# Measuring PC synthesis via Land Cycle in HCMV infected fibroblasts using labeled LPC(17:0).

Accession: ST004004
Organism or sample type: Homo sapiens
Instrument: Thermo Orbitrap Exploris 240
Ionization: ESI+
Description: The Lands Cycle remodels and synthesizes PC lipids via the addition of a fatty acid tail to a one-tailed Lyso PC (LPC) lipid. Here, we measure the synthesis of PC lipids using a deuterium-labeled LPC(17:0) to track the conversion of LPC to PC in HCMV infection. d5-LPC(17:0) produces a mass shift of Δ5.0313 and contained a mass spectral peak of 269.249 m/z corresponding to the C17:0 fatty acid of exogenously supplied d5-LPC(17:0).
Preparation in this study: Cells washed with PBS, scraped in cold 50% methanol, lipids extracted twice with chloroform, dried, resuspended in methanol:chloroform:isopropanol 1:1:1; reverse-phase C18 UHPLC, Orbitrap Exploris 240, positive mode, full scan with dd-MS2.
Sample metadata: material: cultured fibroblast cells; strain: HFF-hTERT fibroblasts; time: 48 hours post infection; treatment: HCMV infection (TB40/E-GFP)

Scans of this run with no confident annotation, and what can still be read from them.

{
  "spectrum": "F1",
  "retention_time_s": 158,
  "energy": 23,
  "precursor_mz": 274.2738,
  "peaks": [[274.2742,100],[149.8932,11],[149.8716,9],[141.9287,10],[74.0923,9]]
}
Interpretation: Ion formula probably C16H36NO2+. This scan alone may not settle the call.

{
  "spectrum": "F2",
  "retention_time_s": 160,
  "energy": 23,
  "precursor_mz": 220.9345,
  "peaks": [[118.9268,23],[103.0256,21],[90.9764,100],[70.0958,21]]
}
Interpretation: Likely inorganic or metal-containing ion. Confidence 0.65. The spectrum may be mixed.

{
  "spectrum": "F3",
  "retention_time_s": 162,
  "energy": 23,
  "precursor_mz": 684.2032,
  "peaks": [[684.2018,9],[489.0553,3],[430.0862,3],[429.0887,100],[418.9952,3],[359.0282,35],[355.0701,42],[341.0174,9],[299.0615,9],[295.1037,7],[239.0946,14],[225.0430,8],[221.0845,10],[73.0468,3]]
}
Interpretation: Likely siloxane background ion. Confidence 0.95.

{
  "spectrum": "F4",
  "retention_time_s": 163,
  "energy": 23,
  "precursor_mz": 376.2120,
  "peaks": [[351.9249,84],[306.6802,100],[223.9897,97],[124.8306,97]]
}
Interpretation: Ion formula probably C21H30NO5+. This ion alone may not settle the call. Some main peaks are unassigned, so the spectrum may be mixed.

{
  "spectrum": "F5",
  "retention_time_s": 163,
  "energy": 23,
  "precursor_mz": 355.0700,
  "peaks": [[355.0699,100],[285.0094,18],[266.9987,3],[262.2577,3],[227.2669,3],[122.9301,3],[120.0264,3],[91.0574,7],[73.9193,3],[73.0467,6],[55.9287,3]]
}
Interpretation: Likely siloxane background ion. Confidence 0.95.

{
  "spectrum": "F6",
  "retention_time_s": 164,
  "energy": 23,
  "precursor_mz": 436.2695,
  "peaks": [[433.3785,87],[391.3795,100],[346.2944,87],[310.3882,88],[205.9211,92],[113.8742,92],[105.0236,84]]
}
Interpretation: Ion formula probably C24H38NO6+. This ion alone may not settle the call. Some main peaks are unassigned, so the spectrum may be mixed.

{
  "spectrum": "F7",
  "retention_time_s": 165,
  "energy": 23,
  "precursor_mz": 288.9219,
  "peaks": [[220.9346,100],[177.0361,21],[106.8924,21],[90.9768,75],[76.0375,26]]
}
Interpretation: Likely inorganic or metal-containing ion. Confidence 0.65.

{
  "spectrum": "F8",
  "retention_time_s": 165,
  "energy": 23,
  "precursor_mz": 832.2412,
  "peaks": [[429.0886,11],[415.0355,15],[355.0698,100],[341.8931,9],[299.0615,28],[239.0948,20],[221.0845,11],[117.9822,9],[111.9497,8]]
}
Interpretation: Likely siloxane background ion. Confidence 0.95.

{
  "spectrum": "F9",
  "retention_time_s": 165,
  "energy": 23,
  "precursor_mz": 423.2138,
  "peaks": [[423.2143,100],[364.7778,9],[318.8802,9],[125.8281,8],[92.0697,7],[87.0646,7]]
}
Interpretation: Ion formula probably C24H32NaO5+. This ion alone may not settle the call.

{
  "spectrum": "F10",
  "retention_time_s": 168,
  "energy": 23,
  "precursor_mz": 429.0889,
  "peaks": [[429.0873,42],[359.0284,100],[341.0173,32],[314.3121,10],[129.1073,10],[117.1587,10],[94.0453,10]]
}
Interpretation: Likely siloxane background ion. This scan alone may not settle the call. Confidence 0.93.

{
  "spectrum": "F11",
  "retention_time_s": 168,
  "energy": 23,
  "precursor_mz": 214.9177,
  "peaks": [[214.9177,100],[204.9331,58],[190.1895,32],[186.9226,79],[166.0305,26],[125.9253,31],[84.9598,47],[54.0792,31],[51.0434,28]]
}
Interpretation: Likely inorganic or metal-containing ion. This scan alone may not settle the call. Confidence 0.78.

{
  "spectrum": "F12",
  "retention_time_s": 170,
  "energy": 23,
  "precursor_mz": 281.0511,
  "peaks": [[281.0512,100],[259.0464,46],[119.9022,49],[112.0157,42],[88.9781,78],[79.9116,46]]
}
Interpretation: Likely inorganic or metal-containing ion. Confidence 0.65.

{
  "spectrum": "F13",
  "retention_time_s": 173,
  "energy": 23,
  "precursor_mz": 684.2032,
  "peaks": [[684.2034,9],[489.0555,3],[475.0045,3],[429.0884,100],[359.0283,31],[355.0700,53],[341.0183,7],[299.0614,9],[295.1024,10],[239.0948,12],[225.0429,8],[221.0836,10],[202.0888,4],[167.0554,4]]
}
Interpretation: Likely siloxane background ion. Confidence 0.95.

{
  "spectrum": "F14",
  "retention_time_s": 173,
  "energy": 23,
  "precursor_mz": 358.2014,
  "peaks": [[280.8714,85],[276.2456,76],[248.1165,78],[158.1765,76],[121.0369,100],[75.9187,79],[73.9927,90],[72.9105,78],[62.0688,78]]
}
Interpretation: Ion formula probably C21H28NO4+. This scan alone may not settle the call. Some main peaks are unassigned, so the spectrum may be mixed.

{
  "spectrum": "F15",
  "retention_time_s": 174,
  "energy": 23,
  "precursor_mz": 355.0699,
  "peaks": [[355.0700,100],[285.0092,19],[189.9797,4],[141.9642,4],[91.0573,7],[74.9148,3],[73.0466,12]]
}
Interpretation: Likely siloxane background ion. Confidence 0.95.

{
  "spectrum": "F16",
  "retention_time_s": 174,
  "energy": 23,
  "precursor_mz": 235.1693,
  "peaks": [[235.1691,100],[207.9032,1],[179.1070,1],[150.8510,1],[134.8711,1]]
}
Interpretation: Ion formula probably C15H23O2+.

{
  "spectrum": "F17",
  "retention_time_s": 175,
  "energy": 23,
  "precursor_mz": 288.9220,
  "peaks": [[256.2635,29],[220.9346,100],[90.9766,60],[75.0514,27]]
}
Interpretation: Likely inorganic or metal-containing ion. Confidence 0.65.

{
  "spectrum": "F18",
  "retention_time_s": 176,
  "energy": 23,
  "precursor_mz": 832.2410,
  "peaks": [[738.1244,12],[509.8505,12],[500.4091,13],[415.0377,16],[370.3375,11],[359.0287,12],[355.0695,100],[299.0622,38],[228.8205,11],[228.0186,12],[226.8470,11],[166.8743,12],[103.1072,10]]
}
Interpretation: Likely siloxane background ion. This scan alone may not settle the call. Confidence 0.93.

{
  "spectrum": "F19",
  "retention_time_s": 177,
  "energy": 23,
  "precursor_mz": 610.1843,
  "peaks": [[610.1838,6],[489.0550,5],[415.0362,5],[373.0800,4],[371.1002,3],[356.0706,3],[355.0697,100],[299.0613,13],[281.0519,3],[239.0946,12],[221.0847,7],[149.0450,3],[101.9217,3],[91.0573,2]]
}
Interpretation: Likely siloxane background ion. Confidence 0.95.

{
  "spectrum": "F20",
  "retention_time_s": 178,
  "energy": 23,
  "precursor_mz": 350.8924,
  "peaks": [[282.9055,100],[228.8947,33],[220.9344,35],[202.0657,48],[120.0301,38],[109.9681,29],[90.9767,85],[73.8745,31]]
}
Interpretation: Likely inorganic or metal-containing ion. Confidence 0.65.

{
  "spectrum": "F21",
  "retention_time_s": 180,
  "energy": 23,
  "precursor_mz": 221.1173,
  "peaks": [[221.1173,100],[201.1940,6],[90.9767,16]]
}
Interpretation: Ion formula probably C13H17O3+. This scan alone may not settle the call.

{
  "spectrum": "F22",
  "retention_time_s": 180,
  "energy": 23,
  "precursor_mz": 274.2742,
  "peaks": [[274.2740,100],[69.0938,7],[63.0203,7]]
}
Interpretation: Ion formula probably C16H36NO2+. This scan alone may not settle the call.

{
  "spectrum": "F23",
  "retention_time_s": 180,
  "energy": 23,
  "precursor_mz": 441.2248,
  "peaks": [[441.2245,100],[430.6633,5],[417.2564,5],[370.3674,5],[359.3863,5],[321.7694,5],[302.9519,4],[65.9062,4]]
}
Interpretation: Ion formula probably C24H34NaO6+. This scan alone may not settle the call.

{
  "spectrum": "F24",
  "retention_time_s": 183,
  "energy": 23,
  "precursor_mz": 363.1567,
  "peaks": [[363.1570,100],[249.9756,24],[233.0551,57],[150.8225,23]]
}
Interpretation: Ion formula probably C21H24NaO4+. This ion alone may not settle the call.

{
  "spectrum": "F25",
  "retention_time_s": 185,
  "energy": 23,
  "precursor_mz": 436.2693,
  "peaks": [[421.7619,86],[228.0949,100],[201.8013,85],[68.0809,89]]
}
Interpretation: Ion formula probably C24H38NO6+. This ion alone may not settle the call. Some main peaks are unassigned, so the spectrum may be mixed.

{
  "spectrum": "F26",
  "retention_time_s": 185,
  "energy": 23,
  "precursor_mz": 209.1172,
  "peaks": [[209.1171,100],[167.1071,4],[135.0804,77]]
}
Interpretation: Ion C12H17O3+, likely [M+H]+ of C12H16O3; structure open. This scan alone may not settle the call. Confidence 0.74.
Peak assignments: 135.0804 = C9H11O+ (loss of C3H6O2); 167.1071 = C10H15O2+ (loss of C2H2O); 209.1171 = C12H17O3+ (precursor)

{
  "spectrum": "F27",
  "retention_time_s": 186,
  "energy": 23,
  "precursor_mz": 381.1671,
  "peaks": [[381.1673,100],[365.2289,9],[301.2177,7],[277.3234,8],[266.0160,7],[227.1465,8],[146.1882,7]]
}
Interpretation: Ion formula probably C21H26NaO5+.

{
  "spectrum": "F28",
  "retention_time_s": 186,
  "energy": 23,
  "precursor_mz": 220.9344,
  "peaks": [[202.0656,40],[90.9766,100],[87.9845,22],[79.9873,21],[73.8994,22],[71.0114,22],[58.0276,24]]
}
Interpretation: Likely inorganic or metal-containing ion. Confidence 0.65.

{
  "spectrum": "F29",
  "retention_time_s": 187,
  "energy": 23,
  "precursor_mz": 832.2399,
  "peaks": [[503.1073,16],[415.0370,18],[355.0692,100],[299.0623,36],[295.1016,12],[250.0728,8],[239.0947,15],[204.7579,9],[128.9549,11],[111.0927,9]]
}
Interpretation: Likely siloxane background ion. This scan alone may not settle the call. Confidence 0.93.
